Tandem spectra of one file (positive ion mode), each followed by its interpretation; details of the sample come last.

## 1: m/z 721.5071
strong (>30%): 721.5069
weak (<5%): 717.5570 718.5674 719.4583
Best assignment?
Ion formula probably C36H74NaO12+. This ion alone may not settle the call. tR 7.0 min.

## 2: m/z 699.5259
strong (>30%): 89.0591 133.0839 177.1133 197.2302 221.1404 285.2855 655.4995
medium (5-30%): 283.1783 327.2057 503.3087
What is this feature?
Ion formula probably C36H75O12+. This scan alone may not settle the call. tR 7.0 min.

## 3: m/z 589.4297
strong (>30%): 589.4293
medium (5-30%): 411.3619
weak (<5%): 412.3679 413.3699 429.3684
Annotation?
Ion formula probably C30H62NaO9+. This ion alone may not settle the call. tR 7.1 min.

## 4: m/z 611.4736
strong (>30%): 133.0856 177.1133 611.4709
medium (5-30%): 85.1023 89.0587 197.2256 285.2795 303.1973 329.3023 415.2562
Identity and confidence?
Ion C32H67O10+, likely [M+H]+ of C32H66O10; structure open. tR 7.1 min.

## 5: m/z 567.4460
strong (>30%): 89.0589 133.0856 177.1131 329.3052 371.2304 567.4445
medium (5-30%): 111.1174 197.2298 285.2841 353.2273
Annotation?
Ion C30H63O9+, likely [M+H]+ of C30H62O9; structure open. tR 7.1 min.

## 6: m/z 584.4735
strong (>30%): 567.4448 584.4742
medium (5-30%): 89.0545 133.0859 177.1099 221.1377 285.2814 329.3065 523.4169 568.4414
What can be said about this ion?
Ion formula probably C30H66NO9+. Confidence 0.58. tR 7.1 min.
Possible structures for C30H62O9 [M+NH4]+ (probability): CCCCCCCCCCCCCCOCCOCCOCCOCCOCCOCCOCCOCCO, p=0.38; other, p=0.62
Peaks: 133.0859: C6H13O3+; 221.1377: C10H21O5+; 567.4448: C30H63O9+ (NH3 lost); 568.4414: C29H62NO9+ (CH4 lost); 584.4742: precursor

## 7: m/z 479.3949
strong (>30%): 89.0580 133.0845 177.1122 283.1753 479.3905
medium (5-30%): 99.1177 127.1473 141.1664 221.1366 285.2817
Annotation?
Ion formula probably C26H55O7+. This scan alone may not settle the call. tR 7.1 min.

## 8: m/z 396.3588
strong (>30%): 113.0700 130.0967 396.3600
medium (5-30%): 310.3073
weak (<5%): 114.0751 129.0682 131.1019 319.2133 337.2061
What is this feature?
Ion formula probably C23H46N3O2+. This scan alone may not settle the call. Confidence 0.79. tR 7.1 min.
Peaks: 113.0700: C5H9N2O+; 130.0967: C5H12N3O+; 396.3600: precursor

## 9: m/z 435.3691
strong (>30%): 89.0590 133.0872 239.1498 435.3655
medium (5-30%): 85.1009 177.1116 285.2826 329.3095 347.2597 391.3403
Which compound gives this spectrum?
Composition C24H51O6+; not identified further. This scan alone may not settle the call. tR 7.2 min.

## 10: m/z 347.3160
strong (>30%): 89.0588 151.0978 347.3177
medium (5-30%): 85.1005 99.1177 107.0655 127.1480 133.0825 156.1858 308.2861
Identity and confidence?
Composition C20H43O4+; not identified further. This scan alone may not settle the call. tR 7.2 min.

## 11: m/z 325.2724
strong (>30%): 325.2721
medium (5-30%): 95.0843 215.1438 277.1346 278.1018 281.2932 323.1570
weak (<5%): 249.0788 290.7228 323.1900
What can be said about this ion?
Ion formula probably C18H38NaO3+. This ion alone may not settle the call. tR 7.2 min.

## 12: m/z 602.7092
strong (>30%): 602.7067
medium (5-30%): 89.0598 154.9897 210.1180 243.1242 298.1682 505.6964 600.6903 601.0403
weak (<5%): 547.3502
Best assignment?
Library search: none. No formula scored well. Small ions: 89.0598 C4H9O2+. Often a marker: 89.0598 (polyethylene glycol unit); isomers are possible. tR 7.2 min.

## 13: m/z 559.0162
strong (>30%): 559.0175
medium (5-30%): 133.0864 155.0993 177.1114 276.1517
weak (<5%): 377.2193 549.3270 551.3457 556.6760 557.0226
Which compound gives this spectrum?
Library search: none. No formula scored well. Small ions: 133.0864 C6H13O3+. Often a marker: 133.0864 (polyethylene glycol unit); isomers are possible. tR 7.3 min.

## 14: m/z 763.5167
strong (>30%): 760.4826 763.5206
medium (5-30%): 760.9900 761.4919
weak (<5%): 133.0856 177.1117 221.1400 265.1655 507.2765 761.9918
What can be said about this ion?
Ion formula probably C38H76NaO13+. This ion alone may not settle the call. tR 7.3 min.

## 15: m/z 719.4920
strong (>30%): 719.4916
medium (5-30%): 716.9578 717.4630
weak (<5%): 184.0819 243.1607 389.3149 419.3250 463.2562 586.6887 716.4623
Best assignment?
Ion formula probably C36H72NaO12+. This scan alone may not settle the call. tR 7.3 min.

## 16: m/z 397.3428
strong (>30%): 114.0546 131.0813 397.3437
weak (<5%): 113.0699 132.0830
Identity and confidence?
Ion C23H45N2O3+, likely [M+H]+ of C23H44N2O3; structure open. Confidence 0.79. tR 7.3 min.
Possible structures for C23H44N2O3 [M+H]+ (probability): CCCCCCCCCCCCCCCCCC(=O)NCCN1CCOC1=O (in silico), p=0.16; other, p=0.84
Peaks: 114.0546: C5H8NO2+; 131.0813: C5H11N2O2+; 397.3437: precursor

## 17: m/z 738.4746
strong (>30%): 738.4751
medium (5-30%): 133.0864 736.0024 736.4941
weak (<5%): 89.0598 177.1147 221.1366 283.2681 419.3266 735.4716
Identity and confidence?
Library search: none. No formula scored well. Small ions: 133.0864 C6H13O3+, 89.0598 C4H9O2+. Often a marker: 133.0864 (polyethylene glycol unit), 89.0598 (polyethylene glycol unit); isomers are possible. tR 7.3 min.

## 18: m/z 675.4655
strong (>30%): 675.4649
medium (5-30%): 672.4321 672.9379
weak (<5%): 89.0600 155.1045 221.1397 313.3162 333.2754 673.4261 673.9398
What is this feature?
Ion formula probably C34H68NaO11+. This scan alone may not settle the call. tR 7.4 min.

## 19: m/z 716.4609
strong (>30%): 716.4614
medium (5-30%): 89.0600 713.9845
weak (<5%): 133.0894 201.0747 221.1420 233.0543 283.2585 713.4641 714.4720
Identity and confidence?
Ion formula probably C34H70NO12S+. This scan alone may not settle the call. tR 7.4 min.

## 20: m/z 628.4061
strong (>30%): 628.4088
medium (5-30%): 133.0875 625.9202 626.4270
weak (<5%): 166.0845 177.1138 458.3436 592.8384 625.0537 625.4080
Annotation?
Ion formula probably C30H62NO10S+. This scan alone may not settle the call. tR 7.5 min.

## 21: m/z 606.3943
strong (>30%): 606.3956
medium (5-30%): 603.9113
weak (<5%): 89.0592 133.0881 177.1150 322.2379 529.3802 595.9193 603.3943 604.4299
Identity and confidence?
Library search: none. No formula scored well. Small ions: 89.0592 C4H9O2+. Often a marker: 89.0592 (polyethylene glycol unit); isomers are possible. tR 7.5 min.

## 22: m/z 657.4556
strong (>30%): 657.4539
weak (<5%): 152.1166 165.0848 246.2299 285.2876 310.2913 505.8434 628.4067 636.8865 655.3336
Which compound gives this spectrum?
Composition C34H66NaO10+; not identified further. This scan alone may not settle the call. tR 7.5 min.

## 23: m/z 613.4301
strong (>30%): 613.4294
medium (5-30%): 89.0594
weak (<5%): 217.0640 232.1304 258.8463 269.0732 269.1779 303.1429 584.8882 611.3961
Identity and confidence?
Composition C32H62NaO9+; not identified further. This scan alone may not settle the call. tR 7.5 min.

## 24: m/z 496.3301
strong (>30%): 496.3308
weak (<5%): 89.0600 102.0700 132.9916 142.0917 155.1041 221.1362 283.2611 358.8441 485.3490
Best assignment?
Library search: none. No formula scored well. Small ions: 89.0600 C4H9O2+. Often a marker: 89.0600 (polyethylene glycol unit); isomers are possible. tR 7.5 min.

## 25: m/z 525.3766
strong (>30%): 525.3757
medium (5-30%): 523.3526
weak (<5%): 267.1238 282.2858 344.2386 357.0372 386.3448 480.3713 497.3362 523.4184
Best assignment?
Composition C28H54NaO7+; not identified further. This scan alone may not settle the call. tR 7.5 min.

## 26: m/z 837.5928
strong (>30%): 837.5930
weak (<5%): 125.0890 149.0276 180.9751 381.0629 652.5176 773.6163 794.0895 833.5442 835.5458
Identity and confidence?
Ion formula probably C42H86NaO14+. This ion alone may not settle the call. tR 7.6 min.

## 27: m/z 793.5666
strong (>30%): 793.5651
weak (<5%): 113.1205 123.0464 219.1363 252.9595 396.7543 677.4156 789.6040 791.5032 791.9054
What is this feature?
Ion formula probably C40H82NaO13+. This ion alone may not settle the call. tR 7.6 min.

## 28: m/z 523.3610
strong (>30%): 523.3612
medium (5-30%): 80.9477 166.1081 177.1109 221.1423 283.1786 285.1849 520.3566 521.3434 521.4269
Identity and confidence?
Ion formula probably C28H52NaO7+. This scan alone may not settle the call. tR 7.6 min.

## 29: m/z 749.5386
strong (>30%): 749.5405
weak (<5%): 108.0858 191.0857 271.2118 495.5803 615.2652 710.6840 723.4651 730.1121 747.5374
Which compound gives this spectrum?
Ion formula probably C38H78NaO12+. This ion alone may not settle the call. tR 7.6 min.

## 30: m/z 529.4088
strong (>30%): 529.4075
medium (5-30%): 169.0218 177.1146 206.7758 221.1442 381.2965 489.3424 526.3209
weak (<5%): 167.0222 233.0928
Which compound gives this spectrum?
Ion formula probably C28H58NaO7+. This ion alone may not settle the call. tR 7.7 min.

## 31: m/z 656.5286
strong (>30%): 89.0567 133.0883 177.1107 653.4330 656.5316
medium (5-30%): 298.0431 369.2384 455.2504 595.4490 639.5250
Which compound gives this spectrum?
Composition C34H74NO10+; not identified further. This scan alone may not settle the call. tR 7.7 min.

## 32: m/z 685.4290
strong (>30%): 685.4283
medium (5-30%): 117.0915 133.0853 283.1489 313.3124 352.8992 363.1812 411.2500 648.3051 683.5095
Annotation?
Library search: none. No formula scored well. Small ions: 117.0915 C6H13O2+. tR 7.7 min.

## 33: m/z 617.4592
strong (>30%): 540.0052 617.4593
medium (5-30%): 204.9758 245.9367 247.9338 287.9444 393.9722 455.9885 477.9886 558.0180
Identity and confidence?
Ion formula probably C32H66NaO9+. This ion alone may not settle the call. Some main peaks are unassigned, so the spectrum may be mixed. tR 7.7 min.

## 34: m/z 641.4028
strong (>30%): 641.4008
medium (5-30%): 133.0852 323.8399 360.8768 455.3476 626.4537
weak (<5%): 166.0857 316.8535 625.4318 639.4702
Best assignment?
Ion formula probably C36H58NaO8+. This scan alone may not settle the call. tR 7.8 min.
